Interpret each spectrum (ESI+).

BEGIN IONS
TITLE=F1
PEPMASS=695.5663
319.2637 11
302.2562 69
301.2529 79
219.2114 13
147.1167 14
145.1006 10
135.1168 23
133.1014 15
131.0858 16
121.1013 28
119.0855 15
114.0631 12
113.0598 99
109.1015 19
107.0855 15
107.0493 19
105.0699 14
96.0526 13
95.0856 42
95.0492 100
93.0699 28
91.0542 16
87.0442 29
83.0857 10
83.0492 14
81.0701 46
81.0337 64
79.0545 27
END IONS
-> Small ions: 147.1167 C11H15+, 145.1006 C11H13+, 131.0858 C10H11+, 119.0855 C9H11+, 113.0598 C6H9O2+, 109.1015 C8H13+, 107.0855 C8H11+, 107.0493 C7H7O+, 105.0699 C8H9+, 95.0856 C7H11+, 95.0492 C6H7O+, 93.0699 C7H9+, 91.0542 C7H7+, 87.0442 C4H7O2+, 83.0857 C6H11+, 83.0492 C5H7O+, 81.0701 C6H9+, 81.0337 C5H5O+, 79.0545 C6H7+. Commonly read as 91.0542 (benzyl or tropylium), though other structures fit. Elutes at 15.3 min.

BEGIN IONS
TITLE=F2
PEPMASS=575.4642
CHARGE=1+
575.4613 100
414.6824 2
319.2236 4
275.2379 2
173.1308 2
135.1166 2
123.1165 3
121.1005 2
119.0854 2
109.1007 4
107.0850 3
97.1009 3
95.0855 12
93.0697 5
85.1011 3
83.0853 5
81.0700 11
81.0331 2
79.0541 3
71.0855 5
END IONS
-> C34H64NaO5+; most likely C34H64O5 as [M+Na]+. No structure assigned. Estimated probability 0.77. Elutes at 15.2 min.
Fragment ions: 71.0855 = C5H11+ | 79.0541 = C6H7+ | 81.0331 = C5H5O+ | 81.0700 = C6H9+ | 83.0853 = C6H11+ | 85.1011 = C6H13+ | 93.0697 = C7H9+ | 95.0855 = C7H11+ | 97.1009 = C7H13+ | 107.0850 = C8H11+ | 109.1007 = C8H13+ | 119.0854 = C9H11+ | 319.2236 = C18H32NaO3+ | 575.4613 = C34H64NaO5+ precursor

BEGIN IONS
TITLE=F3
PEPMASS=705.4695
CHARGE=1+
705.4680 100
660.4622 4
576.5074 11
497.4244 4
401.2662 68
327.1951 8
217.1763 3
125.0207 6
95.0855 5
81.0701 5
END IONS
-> Small ions: 95.0855 C7H11+, 81.0701 C6H9+. Elutes at 15.1 min.

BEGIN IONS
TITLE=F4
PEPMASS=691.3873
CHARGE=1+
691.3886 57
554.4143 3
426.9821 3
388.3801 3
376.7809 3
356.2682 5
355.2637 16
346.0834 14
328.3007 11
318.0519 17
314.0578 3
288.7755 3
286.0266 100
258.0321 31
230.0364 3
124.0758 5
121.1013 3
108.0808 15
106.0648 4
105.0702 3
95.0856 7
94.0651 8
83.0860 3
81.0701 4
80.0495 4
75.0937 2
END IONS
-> Small ions: 108.0808 C7H10N+, 95.0856 C7H11+, 94.0651 C6H8N+. Elutes at 15.0 min.

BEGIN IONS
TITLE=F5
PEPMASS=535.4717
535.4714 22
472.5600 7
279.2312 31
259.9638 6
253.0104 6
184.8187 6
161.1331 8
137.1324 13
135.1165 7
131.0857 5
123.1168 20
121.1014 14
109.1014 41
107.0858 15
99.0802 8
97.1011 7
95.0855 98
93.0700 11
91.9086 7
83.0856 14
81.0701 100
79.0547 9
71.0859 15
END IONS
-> Ion formula probably C34H63O4+. Estimated probability 0.59. Elutes at 15.2 min.
Fragment ions: 71.0859 = C5H11+ | 79.0547 = C6H7+ | 81.0701 = C6H9+ | 83.0856 = C6H11+ | 93.0700 = C7H9+ | 95.0855 = C7H11+ | 97.1011 = C7H13+ | 99.0802 = C6H11O+ | 107.0858 = C8H11+ | 109.1014 = C8H13+ | 131.0857 = C10H11+ | 137.1324 = C10H17+ | 161.1331 = C12H17+ | 279.2312 = C18H31O2+ | 535.4714 = C34H63O4+ precursor

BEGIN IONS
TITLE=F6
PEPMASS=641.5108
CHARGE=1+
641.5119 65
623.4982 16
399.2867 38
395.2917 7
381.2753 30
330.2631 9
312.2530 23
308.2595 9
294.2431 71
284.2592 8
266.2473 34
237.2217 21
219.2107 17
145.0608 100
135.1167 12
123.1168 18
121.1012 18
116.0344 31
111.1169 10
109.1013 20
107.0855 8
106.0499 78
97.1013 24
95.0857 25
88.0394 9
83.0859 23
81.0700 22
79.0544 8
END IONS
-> C36H69N2O7+; most likely C36H68N2O7 as [M+H]+. No structure assigned. Estimated probability 0.98. Elutes at 15.2 min.
Structure candidates for C36H68N2O7 [M+H]+, most likely first: 0.10 CC(C)CCCCCCCCCCCC(=O)OC(CCCCCCCCCCC(C)C)CC(=O)NCC(=O)NC(CO)C(=O)O | 0.08 Topostin D (D640), CCCCCCCCCCCCCC(CC(=O)NCC(=O)NC(CO)C(=O)O)OC(=O)CCCCCCCCCCCC(C)C | 0.82 none of these
Fragment ions: 79.0544 = C6H7+ | 81.0700 = C6H9+ | 83.0859 = C6H11+ | 88.0394 = C3H6NO2+ | 95.0857 = C7H11+ | 97.1013 = C7H13+ | 106.0499 = C3H8NO3+ | 107.0855 = C8H11+ | 109.1013 = C8H13+ | 111.1169 = C8H15+ | 116.0344 = C4H6NO3+ | 145.0608 = C5H9N2O3+ | 219.2107 = C16H27+ | 237.2217 = C16H29O+ | 266.2473 = C17H32NO+ | 284.2592 = C17H34NO2+ | 294.2431 = C18H32NO2+ | 312.2530 = C18H34NO3+ | 330.2631 = C18H36NO4+ | 381.2753 = C21H37N2O4+ | 623.4982 = C36H67N2O6+ (loss of H2O) | 641.5119 = C36H69N2O7+ precursor

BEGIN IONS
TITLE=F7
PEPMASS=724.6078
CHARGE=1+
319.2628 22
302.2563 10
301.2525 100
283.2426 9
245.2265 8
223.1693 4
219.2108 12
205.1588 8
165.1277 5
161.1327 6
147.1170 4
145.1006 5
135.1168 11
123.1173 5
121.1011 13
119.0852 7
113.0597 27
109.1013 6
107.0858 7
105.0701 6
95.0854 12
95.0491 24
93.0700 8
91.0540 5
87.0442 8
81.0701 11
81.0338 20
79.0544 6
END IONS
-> Candidate ion formulas, none certain: C43H82NO7+, score 0.84. Top candidate: [M+H]+ of C43H81NO7. If C43H82NO7+: fragment formulas: 319.2628 C21H35O2+, 301.2525 C21H33O+, 283.2426 C21H31+, 245.2265 C18H29+, 223.1693 C14H23O2+, 219.2108 C16H27+, 205.1588 C14H21O+, 165.1277 C11H17O+, 161.1327 C12H17+, 147.1170 C11H15+, 145.1006 C11H13+, 119.0852 C9H11+, 113.0597 C6H9O2+, 109.1013 C8H13+, 107.0858 C8H11+, 105.0701 C8H9+, 95.0854 C7H11+, 95.0491 C6H7O+, 93.0700 C7H9+, 91.0540 C7H7+, 87.0442 C4H7O2+, 81.0701 C6H9+, 81.0338 C5H5O+, 79.0544 C6H7+. Elutes at 15.3 min.

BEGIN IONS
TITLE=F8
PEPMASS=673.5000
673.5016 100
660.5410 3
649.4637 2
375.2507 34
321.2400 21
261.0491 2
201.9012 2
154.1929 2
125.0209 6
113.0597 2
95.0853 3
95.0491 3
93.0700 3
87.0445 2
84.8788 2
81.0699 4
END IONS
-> Small ions: 113.0597 C6H9O2+, 95.0853 C7H11+, 95.0491 C6H7O+, 93.0700 C7H9+, 87.0445 C4H7O2+, 81.0699 C6H9+. Candidate ion formulas, none certain: C39H70NaO7+, score 0.10. Elutes at 15.2 min.

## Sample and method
The study covers: Homo sapiens, Solanum lycopersicum
Mass spectrometer: Q Exactive
Preparation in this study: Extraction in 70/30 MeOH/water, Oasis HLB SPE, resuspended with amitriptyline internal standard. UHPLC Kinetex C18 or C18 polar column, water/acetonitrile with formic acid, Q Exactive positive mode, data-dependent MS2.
Extract: 70/30 methanol/water, SPE
Material: human fecal extract
Group: mixture percent fecal 1_fecal 2_tomato_serum: 100_0_0_0
Method: C18 chromatography, positive mode, Q Exactive
Title: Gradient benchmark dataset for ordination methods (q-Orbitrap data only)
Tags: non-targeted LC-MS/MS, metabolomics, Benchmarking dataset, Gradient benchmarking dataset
